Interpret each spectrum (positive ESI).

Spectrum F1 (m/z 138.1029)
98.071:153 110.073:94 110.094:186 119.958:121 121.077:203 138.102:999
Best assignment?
C7H12N3+; most likely C7H11N3 as [M+H]+. No structure assigned. Retention time: 9.5 min.

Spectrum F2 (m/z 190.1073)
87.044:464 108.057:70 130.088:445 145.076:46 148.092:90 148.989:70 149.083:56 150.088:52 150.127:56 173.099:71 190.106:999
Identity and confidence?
Composition C8H16NO4+; not identified further. Retention time: 9.5 min.

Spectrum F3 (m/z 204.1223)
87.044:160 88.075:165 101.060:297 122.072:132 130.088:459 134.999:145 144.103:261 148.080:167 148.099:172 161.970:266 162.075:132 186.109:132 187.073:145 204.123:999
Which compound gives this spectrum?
Ion formula probably C9H18NO4+. Retention time: 9.8 min.

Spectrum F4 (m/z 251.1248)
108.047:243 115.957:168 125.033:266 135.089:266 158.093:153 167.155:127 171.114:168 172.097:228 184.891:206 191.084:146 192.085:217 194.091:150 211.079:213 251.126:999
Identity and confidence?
Ion formula probably C12H20NaO4+. This scan alone may not settle the call. Retention time: 9.4 min.

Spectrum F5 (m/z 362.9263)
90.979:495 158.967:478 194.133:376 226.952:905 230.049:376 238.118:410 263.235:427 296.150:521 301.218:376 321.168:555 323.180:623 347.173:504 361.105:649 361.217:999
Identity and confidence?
Likely inorganic or metal-containing ion. This scan alone may not settle the call. Retention time: 9.8 min.

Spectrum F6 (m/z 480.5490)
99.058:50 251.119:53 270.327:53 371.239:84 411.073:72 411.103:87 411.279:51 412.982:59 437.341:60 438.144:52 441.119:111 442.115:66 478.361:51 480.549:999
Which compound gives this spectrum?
Ion formula probably C33H70N+. This scan alone may not settle the call. Retention time: 9.7 min.

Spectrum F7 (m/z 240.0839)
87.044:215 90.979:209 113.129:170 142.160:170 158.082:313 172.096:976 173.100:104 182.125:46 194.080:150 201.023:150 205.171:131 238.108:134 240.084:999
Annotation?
By mass alone: 158.082 C7H12NO3+, 87.044 C4H7O2+. Retention time: 9.7 min.

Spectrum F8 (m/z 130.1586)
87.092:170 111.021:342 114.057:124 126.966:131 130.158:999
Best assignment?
Ion formula probably C8H20N+. This scan alone may not settle the call. Retention time: 9.8 min.

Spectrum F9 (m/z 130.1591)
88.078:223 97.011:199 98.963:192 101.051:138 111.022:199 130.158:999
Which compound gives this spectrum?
Ion formula probably C8H20N+. Retention time: 9.8 min.

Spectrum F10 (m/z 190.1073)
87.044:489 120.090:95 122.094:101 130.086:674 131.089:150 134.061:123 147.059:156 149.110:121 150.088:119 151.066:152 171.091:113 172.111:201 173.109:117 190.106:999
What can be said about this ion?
Ion formula probably C8H16NO4+. Retention time: 9.5 min.

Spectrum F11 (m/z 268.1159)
87.044:71[C4H7O2+] 101.060:228[C5H9O2+] 172.097:403[C8H14NO3+ loss of C3H5NaO2] 186.113:580[C9H16NO3+ loss of C2H3NaO2] 187.114:103 199.999:47 208.094:64[C9H15NNaO3+ loss of C2H4O2] 214.071:46 227.085:48 227.151:45 229.160:43 249.142:52 266.172:41 268.116:999[C11H19NNaO5+ (precursor)]
What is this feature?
C11H19NNaO5+; most likely C11H19NO5 as [M+Na]+. No structure assigned. This scan alone may not settle the call. Retention time: 9.5 min.

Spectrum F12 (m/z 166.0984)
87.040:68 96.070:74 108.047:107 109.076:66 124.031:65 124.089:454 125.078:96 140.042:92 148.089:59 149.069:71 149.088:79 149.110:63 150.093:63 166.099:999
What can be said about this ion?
Mass differences fit H2O to 148.089. By mass alone: 109.076 C6H9N2+. Candidate ion formulas, none certain: C8H12N3O+ (25% of fragment height). Retention time: 9.5 min.

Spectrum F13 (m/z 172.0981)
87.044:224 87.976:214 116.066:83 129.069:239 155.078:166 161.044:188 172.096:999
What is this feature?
Ion formula probably C8H14NO3+. This scan alone may not settle the call. Retention time: 9.7 min.

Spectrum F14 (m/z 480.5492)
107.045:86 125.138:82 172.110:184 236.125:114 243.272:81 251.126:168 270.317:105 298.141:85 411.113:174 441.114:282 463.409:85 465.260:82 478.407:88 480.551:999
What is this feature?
Ion formula probably C33H70N+. This scan alone may not settle the call. Retention time: 9.7 min.

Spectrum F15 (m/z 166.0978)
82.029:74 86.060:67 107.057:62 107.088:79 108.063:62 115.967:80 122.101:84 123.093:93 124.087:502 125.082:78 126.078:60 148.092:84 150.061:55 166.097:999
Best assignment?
Composition C8H12N3O+; not identified further. This scan alone may not settle the call. Retention time: 9.6 min.

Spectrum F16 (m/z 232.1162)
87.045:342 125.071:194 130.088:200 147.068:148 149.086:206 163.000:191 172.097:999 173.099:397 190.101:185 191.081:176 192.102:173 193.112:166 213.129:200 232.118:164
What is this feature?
By mass alone: 125.071 C6H9N2O+. Retention time: 9.4 min.

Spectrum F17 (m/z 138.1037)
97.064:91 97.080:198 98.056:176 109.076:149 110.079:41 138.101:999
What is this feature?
Ion formula probably C7H12N3+. This scan alone may not settle the call. Retention time: 9.5 min.

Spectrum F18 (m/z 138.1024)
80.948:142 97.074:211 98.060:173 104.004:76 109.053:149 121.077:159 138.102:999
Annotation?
Ion formula probably C7H12N3+. Retention time: 9.5 min.

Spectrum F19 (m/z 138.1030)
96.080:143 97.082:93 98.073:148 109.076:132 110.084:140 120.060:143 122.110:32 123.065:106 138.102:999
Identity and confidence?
Ion formula probably C7H12N3+. Retention time: 9.6 min.

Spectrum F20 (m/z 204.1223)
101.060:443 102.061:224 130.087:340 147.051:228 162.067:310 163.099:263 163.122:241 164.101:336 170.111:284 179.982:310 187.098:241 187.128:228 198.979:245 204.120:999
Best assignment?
By mass alone: 130.087 C6H12NO2+, 101.060 C5H9O2+. Retention time: 9.7 min.

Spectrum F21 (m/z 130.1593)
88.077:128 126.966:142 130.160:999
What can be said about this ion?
Ion formula probably C8H20N+. This scan alone may not settle the call. Retention time: 9.7 min.

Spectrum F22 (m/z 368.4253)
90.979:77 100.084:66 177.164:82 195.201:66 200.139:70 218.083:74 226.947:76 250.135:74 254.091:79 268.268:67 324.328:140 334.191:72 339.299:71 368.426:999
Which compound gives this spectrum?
Ion formula probably C25H54N+. Retention time: 9.8 min.

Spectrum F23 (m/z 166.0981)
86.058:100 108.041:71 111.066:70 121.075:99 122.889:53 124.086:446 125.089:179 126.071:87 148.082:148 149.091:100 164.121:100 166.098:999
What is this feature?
Ion formula probably C8H12N3O+. This scan alone may not settle the call. Retention time: 9.6 min.

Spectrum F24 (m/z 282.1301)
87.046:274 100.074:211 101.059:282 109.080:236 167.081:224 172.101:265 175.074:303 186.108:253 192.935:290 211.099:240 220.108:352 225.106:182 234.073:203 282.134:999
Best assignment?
Unknown. Retention time: 9.6 min.

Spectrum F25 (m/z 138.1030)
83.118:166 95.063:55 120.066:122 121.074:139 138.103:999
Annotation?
C7H12N3+; most likely C7H11N3 as [M+H]+. No structure assigned. Retention time: 9.8 min.

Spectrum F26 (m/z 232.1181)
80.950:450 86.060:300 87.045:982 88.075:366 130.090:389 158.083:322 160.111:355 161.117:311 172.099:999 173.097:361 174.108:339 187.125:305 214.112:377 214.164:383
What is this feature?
C10H18NO5+; most likely C10H17NO5 as [M+H]+. No structure assigned. Retention time: 9.4 min.

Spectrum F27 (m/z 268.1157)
96.099:47 101.060:123[C5H9O2+] 112.076:70[C6H10NO+] 139.079:53 161.081:42[C7H13O4+] 162.113:48[C7H16NO3+] 170.091:48 172.098:281 173.099:42 182.130:43 186.113:752[C9H16NO3+ loss of C2H3NaO2] 208.094:61[C9H15NNaO3+ loss of C2H4O2] 249.142:78 268.116:999[C11H19NNaO5+ (precursor)]
Which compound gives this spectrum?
Ion formula probably C11H19NNaO5+. Retention time: 9.5 min.
Chance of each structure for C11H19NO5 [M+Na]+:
CC(=O)OCCCN(CCOC(C)=O)C(C)=O (in silico) 0.11
CC(=O)OCCN1CCC(O)C1COC(C)=O 0.04
something else 0.85

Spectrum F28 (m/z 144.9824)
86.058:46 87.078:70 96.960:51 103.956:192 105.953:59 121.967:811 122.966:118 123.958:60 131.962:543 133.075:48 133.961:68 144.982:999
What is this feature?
Likely inorganic or metal-containing ion. Retention time: 9.8 min.

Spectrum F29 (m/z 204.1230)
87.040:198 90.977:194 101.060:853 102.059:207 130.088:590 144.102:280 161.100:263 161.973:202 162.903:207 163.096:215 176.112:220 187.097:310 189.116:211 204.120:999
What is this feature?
Mass differences fit NH3 to 187.097, C2H4O2 to 144.102. By mass alone: 101.060 C5H9O2+. Retention time: 9.7 min.

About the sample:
Sample origin: Homo sapiens
MS platform: maXis
Study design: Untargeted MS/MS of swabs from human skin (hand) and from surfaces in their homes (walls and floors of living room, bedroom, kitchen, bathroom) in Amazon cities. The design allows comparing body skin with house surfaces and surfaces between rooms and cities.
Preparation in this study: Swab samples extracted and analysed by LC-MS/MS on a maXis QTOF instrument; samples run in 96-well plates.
Material: skin of right hand
Project: Amazon skin and environmental samples
MassIVE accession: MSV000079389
